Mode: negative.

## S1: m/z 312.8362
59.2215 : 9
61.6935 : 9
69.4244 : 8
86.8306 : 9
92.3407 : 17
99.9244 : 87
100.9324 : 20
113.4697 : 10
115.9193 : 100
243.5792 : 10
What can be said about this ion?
Reads as inorganic or metal-containing ion. Eluted at 12.4 min. Collision energy 60.

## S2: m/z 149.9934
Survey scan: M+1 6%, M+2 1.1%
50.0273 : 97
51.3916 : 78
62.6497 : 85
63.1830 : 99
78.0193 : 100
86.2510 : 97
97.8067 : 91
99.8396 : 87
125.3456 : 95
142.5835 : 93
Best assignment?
Reads as inorganic or metal-containing ion. A better scan would help confirm this. Eluted at 12.4 min. Collision energy 60.

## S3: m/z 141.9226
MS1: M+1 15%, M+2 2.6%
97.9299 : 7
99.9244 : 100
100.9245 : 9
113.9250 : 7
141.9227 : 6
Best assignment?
Reads as inorganic or metal-containing ion. Eluted at 12.4 min. Collision energy 60.

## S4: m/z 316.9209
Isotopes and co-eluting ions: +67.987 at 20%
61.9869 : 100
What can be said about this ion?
Reads as inorganic or metal-containing ion. Eluted at 12.5 min. Collision energy 60.

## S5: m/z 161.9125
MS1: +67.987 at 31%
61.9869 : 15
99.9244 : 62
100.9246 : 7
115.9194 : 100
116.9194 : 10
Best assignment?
Reads as inorganic or metal-containing ion. Eluted at 12.5 min. Collision energy 60.

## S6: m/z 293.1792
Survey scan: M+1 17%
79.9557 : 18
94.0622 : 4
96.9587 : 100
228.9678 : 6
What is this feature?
Likely formula C14H30O4S ([M-H]-, ion C14H29O4S-). Eluted at 12.6 min. Collision energy 60.

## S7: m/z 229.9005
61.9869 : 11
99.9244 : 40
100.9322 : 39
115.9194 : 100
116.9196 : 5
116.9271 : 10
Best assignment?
Reads as inorganic or metal-containing ion. Eluted at 12.7 min. Collision energy 60.

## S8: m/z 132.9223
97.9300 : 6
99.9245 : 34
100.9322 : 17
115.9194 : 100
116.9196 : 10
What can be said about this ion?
Reads as inorganic or metal-containing ion. Eluted at 12.7 min. Collision energy 60.

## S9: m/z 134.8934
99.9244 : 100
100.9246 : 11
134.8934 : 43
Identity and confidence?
Reads as inorganic or metal-containing ion. Eluted at 12.7 min. Collision energy 60.

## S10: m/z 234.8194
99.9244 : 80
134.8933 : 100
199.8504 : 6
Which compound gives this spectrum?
Reads as inorganic or metal-containing ion. Eluted at 12.7 min. Collision energy 60.

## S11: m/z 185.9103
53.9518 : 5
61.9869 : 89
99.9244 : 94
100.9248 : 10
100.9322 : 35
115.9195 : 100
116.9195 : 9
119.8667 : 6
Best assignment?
Reads as inorganic or metal-containing ion. Eluted at 12.8 min. Collision energy 60.

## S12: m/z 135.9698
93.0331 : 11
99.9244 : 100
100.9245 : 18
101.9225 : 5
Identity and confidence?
Reads as inorganic or metal-containing ion. The spectrum may be mixed. Eluted at 12.8 min. Collision energy 60.

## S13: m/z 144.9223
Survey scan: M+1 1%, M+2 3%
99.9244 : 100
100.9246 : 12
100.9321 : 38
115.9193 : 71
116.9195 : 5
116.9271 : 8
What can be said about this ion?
Reads as inorganic or metal-containing ion. Eluted at 12.8 min. Collision energy 60.

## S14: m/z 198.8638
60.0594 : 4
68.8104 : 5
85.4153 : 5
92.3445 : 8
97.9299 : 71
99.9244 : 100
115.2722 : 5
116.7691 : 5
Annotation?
Reads as inorganic or metal-containing ion. A better scan would help confirm this. Eluted at 12.8 min. Collision energy 60.

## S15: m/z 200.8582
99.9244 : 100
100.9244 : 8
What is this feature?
Reads as inorganic or metal-containing ion. Eluted at 12.8 min. Collision energy 60.

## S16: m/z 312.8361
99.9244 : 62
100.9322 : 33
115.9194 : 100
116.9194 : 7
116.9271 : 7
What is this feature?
Reads as inorganic or metal-containing ion. Eluted at 12.8 min. Collision energy 60.

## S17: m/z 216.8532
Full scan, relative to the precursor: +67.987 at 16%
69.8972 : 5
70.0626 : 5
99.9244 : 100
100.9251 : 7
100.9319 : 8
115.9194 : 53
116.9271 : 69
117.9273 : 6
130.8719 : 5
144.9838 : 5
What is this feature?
Reads as inorganic or metal-containing ion. Eluted at 12.9 min. Collision energy 60.

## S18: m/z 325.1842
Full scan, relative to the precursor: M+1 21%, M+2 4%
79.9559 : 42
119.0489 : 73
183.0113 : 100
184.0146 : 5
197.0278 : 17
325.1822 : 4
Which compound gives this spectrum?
The ion is C18H29O3S-. A better scan would help confirm this. Eluted at 12.9 min. Collision energy 60.

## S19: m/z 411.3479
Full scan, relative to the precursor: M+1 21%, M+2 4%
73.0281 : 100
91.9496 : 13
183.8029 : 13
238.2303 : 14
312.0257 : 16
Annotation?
The ion is C25H47O4-. Eluted at 12.9 min. Collision energy 60.

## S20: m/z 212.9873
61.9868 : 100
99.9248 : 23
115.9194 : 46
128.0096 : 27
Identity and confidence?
Reads as inorganic or metal-containing ion. Eluted at 13.0 min. Collision energy 60.

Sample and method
Mass spectrometer: Thermo Q Exactive Orbitrap
Run type: pooled QC
Sample: duration: 2 weeks; material: Feces; chromatography: Reversed phase; ACQUITY UPLC HSS T3 (100 x 2.1mm, 1.8um)
Data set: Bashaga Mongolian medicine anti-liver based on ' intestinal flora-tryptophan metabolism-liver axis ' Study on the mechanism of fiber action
